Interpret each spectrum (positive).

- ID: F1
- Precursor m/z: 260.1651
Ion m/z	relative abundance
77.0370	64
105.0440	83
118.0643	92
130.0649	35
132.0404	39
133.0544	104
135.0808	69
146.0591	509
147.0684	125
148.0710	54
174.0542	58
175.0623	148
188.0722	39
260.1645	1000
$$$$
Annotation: Composition C16H22NO2+; not identified further. A better scan would help confirm this. RT = 18.6 min

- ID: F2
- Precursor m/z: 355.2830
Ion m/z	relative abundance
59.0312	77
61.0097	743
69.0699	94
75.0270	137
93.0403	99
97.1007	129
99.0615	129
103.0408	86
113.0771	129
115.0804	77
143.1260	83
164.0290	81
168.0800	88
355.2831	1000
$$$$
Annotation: Small ions: 97.1007 C7H13+, 69.0699 C5H9+. No confident formula. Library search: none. RT = 18.6 min

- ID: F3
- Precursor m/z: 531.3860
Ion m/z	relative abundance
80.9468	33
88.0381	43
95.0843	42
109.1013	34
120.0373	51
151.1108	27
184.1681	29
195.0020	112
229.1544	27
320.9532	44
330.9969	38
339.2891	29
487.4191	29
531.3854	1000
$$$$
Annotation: Best ion formula, uncertain: C27H56NaO8+. Another ion of the same compound would help confirm this. RT = 18.6 min

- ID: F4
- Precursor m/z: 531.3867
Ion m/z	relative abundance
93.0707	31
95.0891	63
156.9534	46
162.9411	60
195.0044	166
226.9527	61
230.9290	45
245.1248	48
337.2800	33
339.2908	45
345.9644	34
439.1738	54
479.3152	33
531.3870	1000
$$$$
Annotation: Composition C27H56NaO8+; not identified further. Another ion of the same compound would help confirm this. RT = 18.6 min

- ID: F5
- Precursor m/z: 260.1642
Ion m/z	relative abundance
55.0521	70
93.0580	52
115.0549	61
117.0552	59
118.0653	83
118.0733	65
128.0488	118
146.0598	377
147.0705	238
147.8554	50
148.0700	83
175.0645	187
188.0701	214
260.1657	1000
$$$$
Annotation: Composition C16H22NO2+; not identified further. A better scan would help confirm this. RT = 18.6 min

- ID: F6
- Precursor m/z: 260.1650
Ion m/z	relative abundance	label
84.0423	59
91.0552	63	C7H7+ (C9H15NO2 lost)
104.0571	70
126.0546	98	C6H8NO2+ (C10H14 lost)
130.0648	91	C9H8N+ (C7H14O2 lost)
136.9198	76
146.0598	626	C9H8NO+ (C7H14O lost)
147.0679	131	C9H9NO+•
158.0587	74
174.0549	65	C10H8NO2+ (C6H14 lost)
175.0614	361
188.0722	154
194.0920	74
260.1653	1000	C16H22NO2+ precursor
$$$$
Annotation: Likely 2-heptyl-3-hydroxy-4(1H)-Quinolone, CCCCCCCc1nc2ccccc2c(O)c1O (C16H21NO2, [M+H]+). A better scan would help confirm this. RT = 18.6 min.
Structure candidates for C16H21NO2 [M+H]+, most likely first: 0.75 2-heptyl-3-hydroxy-4(1H)-Quinolone, CCCCCCCc1nc2ccccc2c(O)c1O; 0.25 something else

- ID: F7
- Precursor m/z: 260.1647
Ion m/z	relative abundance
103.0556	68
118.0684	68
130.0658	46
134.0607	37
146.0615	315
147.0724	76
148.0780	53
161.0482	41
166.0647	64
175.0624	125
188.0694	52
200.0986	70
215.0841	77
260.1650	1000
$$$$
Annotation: Composition C16H22NO2+; not identified further. RT = 18.6 min

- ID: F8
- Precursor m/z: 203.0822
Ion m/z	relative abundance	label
102.0346	109	C7H4N+ (C4H7NO2 lost)
103.0427	141	C7H5N+•
115.0421	76
130.0662	130	C9H8N+ (C2H3NO2 lost)
158.0586	94
185.0706	1000	C11H9N2O+ (H2O lost)
203.0821	69	C11H11N2O2+ precursor
$$$$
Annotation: [M+H]+ of C11H10N2O2; best candidate, uncertain: Vasicinone, O=c1c2ccccc2nc2n1CCC2O. Class: Diazanaphthalenes. RT = 18.6 min.
Structure candidates for C11H10N2O2 [M+H]+, most likely first: 0.63 Vasicinone, O=c1c2ccccc2nc2n1CCC2O; 0.37 something else

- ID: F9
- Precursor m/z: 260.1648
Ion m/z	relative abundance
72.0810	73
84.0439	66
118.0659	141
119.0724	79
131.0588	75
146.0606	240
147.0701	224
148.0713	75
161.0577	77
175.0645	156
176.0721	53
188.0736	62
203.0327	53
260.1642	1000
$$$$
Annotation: Composition C16H22NO2+; not identified further. A better scan would help confirm this. RT = 18.7 min

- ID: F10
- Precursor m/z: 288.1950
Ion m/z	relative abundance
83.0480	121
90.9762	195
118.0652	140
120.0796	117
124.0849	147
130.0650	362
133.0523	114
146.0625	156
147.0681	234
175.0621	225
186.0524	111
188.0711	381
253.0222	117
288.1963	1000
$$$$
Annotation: Composition C18H26NO2+; not identified further. RT = 18.7 min

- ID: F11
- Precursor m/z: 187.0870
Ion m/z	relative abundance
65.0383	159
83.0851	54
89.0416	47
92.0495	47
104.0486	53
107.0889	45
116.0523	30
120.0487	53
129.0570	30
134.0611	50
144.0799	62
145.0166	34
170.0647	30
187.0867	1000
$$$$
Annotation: Ion C11H11N2O+, likely [M+H]+ of C11H10N2O; structure open. RT = 18.7 min

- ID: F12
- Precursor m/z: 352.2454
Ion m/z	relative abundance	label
57.0691	85	C4H9+
61.0098	130
75.0243	70
80.9468	117
81.0178	1000	CH5O4+
83.0840	77
94.0257	198	C3H5NNaO+
97.0998	132
115.0859	76
125.1295	77
149.0167	111
165.1118	230	C7H17O4+ (C11H18NNa lost)
194.1160	653	C9H17NNaO2+ (C9H18O2 lost)
210.1100	85	C9H17NNaO3+ (C9H18O lost)
$$$$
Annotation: Best ion formula, uncertain: C18H35NNaO4+. A better scan would help confirm this. RT = 18.7 min.
Structure candidates for C18H35NO4 [M+Na]+, most likely first: 0.11 CCCCCCCCC1OOC(CCCCCCCC(N)=O)O1 (in silico); 0.89 something else

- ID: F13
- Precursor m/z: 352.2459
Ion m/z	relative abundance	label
57.0693	93	C4H9+
61.0096	322
72.0809	126	C4H10N+
81.0184	1000	CH5O4+
82.0193	84
90.9793	117
94.0277	240
99.0660	84
108.0429	180	C4H7NNaO+
136.0719	115
150.0900	144	C7H13NNaO+
165.1120	173	C7H17O4+ (C11H18NNa lost)
194.1159	397	C9H17NNaO2+ (C9H18O2 lost)
195.1201	197
$$$$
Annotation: Best ion formula, uncertain: C18H35NNaO4+. A better scan would help confirm this. RT = 18.7 min.
Structure candidates for C18H35NO4 [M+Na]+, most likely first: 0.11 CCCCCCCCC1OOC(CCCCCCCC(N)=O)O1 (in silico); 0.89 something else

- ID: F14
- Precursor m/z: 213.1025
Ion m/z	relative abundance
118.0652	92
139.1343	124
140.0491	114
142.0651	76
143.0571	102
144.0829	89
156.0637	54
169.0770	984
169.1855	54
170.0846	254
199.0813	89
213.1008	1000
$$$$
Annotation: Formula candidates: C13H13N2O+ 0.95. The first would be C13H12N2O as [M+H]+. If C13H13N2O+: peaks explained: 169.0770 C11H9N2+, 142.0651 C10H8N+, 140.0491 C10H6N+, 118.0652 C8H8N+. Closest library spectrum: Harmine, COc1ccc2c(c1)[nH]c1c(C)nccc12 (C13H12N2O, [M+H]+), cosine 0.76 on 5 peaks; too weak to name it. RT = 18.7 min

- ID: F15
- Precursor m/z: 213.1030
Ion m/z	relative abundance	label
93.0567	61
107.0519	38
128.0480	102
129.0601	59
143.9975	57
155.0605	186	C10H7N2+ (C3H6O lost)
156.0772	86
168.0703	57
169.0764	613	C11H9N2+ (C2H4O lost)
169.9820	45
170.0825	260
182.0978	118
198.0793	493	C12H10N2O+•
213.1025	1000	C13H13N2O+ precursor
$$$$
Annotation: [M+H]+ of C13H12N2O; best candidate, uncertain: Harmine, COc1ccc2c(c1)[nH]c1c(C)nccc12. A better scan would help confirm this. RT = 18.7 min.
Structure candidates for C13H12N2O [M+H]+, most likely first: 0.61 Harmine, COc1ccc2c(c1)[nH]c1c(C)nccc12; 0.10 4-Methoxy-1-methyl-9h-pyrido[3,4-b]indole, COc1cnc(C)c2[nH]c3ccccc3c12; 0.06 6-Methoxyharman, COc1ccc2[nH]c3c(C)nccc3c2c1; 0.23 something else

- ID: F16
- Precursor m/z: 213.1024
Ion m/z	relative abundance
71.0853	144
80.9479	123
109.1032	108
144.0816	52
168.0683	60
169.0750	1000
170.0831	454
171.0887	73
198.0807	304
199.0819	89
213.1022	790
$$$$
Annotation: Composition C13H13N2O+; not identified further. A better scan would help confirm this. RT = 18.7 min

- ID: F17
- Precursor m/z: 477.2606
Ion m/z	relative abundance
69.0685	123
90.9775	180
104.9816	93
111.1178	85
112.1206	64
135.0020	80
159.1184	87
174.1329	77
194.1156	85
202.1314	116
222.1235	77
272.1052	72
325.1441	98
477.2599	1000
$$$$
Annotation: Best ion formula, uncertain: C28H38NaO5+. Another ion of the same compound would help confirm this. RT = 18.7 min

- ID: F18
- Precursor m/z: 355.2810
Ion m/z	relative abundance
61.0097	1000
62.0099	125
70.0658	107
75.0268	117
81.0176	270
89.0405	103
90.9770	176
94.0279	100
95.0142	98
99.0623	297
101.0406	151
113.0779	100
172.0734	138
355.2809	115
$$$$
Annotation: Small ions: 70.0658 C4H8N+. No confident formula. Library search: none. RT = 18.7 min

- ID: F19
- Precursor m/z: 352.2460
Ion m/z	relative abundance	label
61.0107	218
81.0180	859	CH5O4+
94.0271	499	C3H5NNaO+
95.0343	228	C2H7O4+
108.0422	184	C4H7NNaO+
136.0728	109	C6H11NNaO+
150.0890	440	C7H13NNaO+
159.0676	132
165.1127	228	C7H17O4+ (C11H18NNa lost)
172.0756	305
184.0761	114
194.1137	1000
198.0940	112
210.1083	121
$$$$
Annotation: Ion C18H35NNaO4+, likely [M+Na]+ of C18H35NO4; structure open. RT = 18.8 min.
Structure candidates for C18H35NO4 [M+Na]+, most likely first: 0.19 CCCCCCCCC1OOC(CCCCCCCC(N)=O)O1 (in silico); 0.81 something else

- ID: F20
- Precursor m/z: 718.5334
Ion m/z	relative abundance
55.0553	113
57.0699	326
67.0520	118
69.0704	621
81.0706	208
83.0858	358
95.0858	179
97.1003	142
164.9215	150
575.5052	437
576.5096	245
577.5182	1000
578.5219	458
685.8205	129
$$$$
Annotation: A weak lead: PE 34:2, C39H74NO8P, [M+H]+. What was isolated is the M+2 isotope of that ion. RT = 18.8 min

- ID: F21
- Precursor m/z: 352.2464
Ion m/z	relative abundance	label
61.0105	126
80.9472	160
81.0175	1000	CH5O4+
94.0260	174	C3H5NNaO+
95.0332	110	C2H7O4+
122.0583	116	C5H9NNaO+
144.0437	154
150.0886	152	C7H13NNaO+
159.0680	112
165.1115	185	C7H17O4+ (C11H18NNa lost)
172.0760	412
186.0917	105
194.1150	605	C9H17NNaO2+ (C9H18O2 lost)
198.0879	101
$$$$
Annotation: Ion C18H35NNaO4+, likely [M+Na]+ of C18H35NO4; structure open. A better scan would help confirm this. RT = 18.8 min.
Structure candidates for C18H35NO4 [M+Na]+, most likely first: 0.14 CCCCCCCCC1OOC(CCCCCCCC(N)=O)O1 (in silico); 0.86 something else

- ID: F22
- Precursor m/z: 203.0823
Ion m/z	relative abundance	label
75.0093	121
82.0285	70	C4H4NO+ (C7H7NO lost)
105.0330	78	C7H5O+ (C4H6N2O lost)
106.0664	86
115.0540	57	C9H7+ (C2H4N2O2 lost)
119.0615	105
140.0493	78	C10H6N+ (CH5NO2 lost)
156.0710	89
162.9730	89
167.0612	89	C11H7N2+ (2 H2O lost)
184.1165	51
185.0704	1000	C11H9N2O+ (H2O lost)
203.0800	154	C11H11N2O2+ precursor
$$$$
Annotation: [M+H]+ of C11H10N2O2; a weak lead is Vasicinone, O=c1c2ccccc2nc2n1CCC2O or something close to it. RT = 18.8 min.
Structure candidates for C11H10N2O2 [M+H]+, most likely first: 0.40 Vasicinone, O=c1c2ccccc2nc2n1CCC2O; 0.60 something else

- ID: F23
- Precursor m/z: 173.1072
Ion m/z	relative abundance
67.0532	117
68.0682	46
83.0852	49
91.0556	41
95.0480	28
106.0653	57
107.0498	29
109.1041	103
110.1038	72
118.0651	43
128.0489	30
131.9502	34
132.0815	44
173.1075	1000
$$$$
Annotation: Best ion formula, uncertain: C11H13N2+. RT = 18.8 min

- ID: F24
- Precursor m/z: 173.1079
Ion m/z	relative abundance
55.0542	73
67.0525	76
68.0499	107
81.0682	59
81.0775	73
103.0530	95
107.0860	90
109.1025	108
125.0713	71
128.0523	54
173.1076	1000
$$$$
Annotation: Composition C11H13N2+; not identified further. A better scan would help confirm this. RT = 18.8 min

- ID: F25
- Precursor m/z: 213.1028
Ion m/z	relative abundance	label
57.0338	186	C3H5O+ (C10H8N2 lost)
72.0568	97
129.0567	113	C9H7N+•
144.0801	293	C10H10N+ (C3H3NO lost)
155.0551	55
156.9579	99
169.0761	652	C11H9N2+ (C2H4O lost)
170.0871	317
171.0901	107
180.0791	65
195.1017	60
198.0805	408
200.0871	86
213.1025	1000	C13H13N2O+ precursor
$$$$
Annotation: Ion C13H13N2O+, likely [M+H]+ of C13H12N2O; structure open. A better scan would help confirm this. RT = 18.8 min.
Structure candidates for C13H12N2O [M+H]+, most likely first: 0.31 Harmine, COc1ccc2c(c1)[nH]c1c(C)nccc12; 0.07 6-Methoxyharman, COc1ccc2[nH]c3c(C)nccc3c2c1; 0.03 7-methoxy-1-methyl-2H-pyrido[3,4-b]indole, COc1ccc2c3cc[nH]c(C)c-3nc2c1; 0.59 something else

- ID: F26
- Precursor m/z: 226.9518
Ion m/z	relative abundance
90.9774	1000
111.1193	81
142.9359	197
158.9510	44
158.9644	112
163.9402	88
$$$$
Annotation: Reads as inorganic or metal-containing ion. RT = 18.8 min

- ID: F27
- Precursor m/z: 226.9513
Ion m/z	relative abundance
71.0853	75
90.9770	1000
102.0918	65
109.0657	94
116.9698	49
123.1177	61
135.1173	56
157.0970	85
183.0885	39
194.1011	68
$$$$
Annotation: No confident formula. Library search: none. RT = 18.9 min

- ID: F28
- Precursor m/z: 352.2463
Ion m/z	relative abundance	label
80.9464	251
81.0180	1000	CH5O4+
90.9772	189
99.0646	101
108.0428	99	C4H7NNaO+
146.0602	96
150.0908	273	C9H12NO+
158.9476	96
159.0673	346
159.9727	146
165.1117	296	C7H17O4+ (C11H18NNa lost)
172.0756	701
194.1158	470	C9H17NNaO2+ (C9H18O2 lost)
223.0910	127
$$$$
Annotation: Ion C18H35NNaO4+, likely [M+Na]+ of C18H35NO4; structure open. A better scan would help confirm this. RT = 18.9 min.
Structure candidates for C18H35NO4 [M+Na]+, most likely first: 0.14 CCCCCCCCC1OOC(CCCCCCCC(N)=O)O1 (in silico); 0.86 something else

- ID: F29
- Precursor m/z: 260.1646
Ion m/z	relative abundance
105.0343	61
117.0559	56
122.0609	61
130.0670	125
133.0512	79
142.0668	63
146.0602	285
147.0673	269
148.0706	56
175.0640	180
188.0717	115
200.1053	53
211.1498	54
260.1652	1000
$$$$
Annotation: Composition C16H22NO2+; not identified further. A better scan would help confirm this. RT = 18.9 min

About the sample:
Organism or sample type: Pseudomonas aeruginosa
Acquired on: timsTOF Pro
Preparation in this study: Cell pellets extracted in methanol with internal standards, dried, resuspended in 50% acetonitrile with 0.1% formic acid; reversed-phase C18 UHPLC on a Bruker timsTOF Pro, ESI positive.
This injection: extract: methanol; time: grown to OD600 about 2; strain: isolate Psae1439; medium: LB medium; material: bacterial cell pellet; method: reversed-phase C18 LC-MS, ESI positive, timsTOF Pro
Dataset: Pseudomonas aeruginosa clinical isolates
